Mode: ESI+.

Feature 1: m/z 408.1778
103.0538/0.02
120.0810/1.00 (C8H10N+)
121.0841/0.09
127.0506/0.13 (C5H7N2O2+)
131.0492/0.03
149.0597/0.05 (C9H9O2+)
166.0864/0.53 (C9H12NO2+)
167.0907/0.07
168.0938/0.01
Interpretation: Likely formula C19H25N3O7 ([M+H]+, ion C19H26N3O7+). RT 88 s.

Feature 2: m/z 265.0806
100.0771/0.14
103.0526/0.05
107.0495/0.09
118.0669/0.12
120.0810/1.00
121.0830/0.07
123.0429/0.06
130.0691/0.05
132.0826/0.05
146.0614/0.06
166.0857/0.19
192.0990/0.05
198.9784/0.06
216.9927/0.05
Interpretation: Low-mass fragments fit 120.0810 C8H10N+, 107.0495 C7H7O+. Often a marker: 120.0810 (phenylalanine immonium); isomers are possible. RT 94 s.

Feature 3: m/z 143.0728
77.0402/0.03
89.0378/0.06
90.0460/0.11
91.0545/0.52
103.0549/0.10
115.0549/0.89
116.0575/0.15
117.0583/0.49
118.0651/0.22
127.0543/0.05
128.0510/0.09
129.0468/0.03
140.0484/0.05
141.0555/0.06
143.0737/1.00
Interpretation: Low-mass fragments fit 141.0555 C7H9O3+, 127.0543 C10H7+, 115.0549 C9H7+, 103.0549 C8H7+, 91.0545 C7H7+. Often a marker: 91.0545 (benzyl or tropylium); isomers are possible. RT 160 s.

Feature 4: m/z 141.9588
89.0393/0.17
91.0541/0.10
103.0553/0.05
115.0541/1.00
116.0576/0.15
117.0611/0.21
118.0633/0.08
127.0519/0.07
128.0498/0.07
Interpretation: Unknown. RT 164 s.

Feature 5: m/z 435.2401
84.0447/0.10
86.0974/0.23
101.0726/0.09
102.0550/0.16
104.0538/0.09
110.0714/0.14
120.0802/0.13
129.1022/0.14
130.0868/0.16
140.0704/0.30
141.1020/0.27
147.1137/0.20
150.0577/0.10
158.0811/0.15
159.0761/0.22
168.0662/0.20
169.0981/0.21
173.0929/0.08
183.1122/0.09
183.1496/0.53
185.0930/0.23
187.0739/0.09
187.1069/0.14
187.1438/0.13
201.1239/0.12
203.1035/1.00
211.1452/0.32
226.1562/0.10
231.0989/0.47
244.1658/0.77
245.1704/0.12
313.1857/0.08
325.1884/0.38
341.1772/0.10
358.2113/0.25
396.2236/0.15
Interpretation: Probably not a sample metabolite as such: magnesium adduct ion, MgC15H38N3O8Na+. RT 194 s.

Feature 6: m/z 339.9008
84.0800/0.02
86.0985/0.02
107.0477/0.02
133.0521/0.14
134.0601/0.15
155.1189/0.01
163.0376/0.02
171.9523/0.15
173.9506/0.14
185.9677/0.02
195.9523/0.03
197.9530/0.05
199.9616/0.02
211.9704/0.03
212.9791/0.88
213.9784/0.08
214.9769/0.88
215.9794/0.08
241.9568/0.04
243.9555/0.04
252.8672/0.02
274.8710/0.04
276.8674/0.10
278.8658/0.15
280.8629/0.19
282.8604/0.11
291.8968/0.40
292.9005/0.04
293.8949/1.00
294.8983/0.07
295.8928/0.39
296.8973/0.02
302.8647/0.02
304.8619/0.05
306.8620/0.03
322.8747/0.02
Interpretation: Likely inorganic or metal-containing ion. RT 197 s.

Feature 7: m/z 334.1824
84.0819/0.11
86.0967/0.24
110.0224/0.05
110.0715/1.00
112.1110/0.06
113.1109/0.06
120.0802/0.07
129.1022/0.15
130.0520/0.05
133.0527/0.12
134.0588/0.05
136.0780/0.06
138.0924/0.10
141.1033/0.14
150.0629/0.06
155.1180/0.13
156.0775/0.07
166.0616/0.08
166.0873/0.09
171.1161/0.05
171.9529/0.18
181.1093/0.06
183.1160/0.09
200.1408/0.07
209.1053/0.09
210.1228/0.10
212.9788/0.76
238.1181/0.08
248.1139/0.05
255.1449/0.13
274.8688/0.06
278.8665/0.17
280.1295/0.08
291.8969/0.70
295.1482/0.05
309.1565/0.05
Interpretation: Low-mass fragments fit 141.1033 C7H13N2O+, 138.0924 C8H12NO+, 110.0715 C5H8N3+, 86.0967 C5H12N+. Often a marker: 110.0715 (histidine immonium), 86.0967 (leucine or isoleucine immonium); isomers are possible. RT 198 s.

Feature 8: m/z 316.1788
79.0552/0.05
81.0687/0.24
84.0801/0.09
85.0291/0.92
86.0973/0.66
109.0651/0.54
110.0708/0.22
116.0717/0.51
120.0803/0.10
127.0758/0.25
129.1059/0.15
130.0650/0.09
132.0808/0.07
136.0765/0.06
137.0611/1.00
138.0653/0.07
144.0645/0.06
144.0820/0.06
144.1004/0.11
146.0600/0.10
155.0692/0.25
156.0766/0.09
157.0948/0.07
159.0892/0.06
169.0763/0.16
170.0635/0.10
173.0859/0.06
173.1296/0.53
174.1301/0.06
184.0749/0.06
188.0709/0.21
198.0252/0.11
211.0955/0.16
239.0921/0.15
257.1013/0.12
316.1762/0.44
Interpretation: Ion formula probably C15H26NO6+. RT 200 s.

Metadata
Sample origin: Kyphosus
MS platform: maXis
Preparation in this study: Digesta homogenized in 50% MeOH/H2O (1:20 w/v), extracted at 4 C, dried, reconstituted with sulfadimethoxine internal standard. Kinetex polar C18 column, water/acetonitrile with 0.1% formic acid, Bruker maXis HD qToF, ESI positive, DDA.
Sample metadata: extract: 50% MeOH/H2O; material: gut digesta; method: polar C18, ESI positive, DDA, maXis HD; gut section: midgut
Title: Fishgut Samples from Kona June 2019
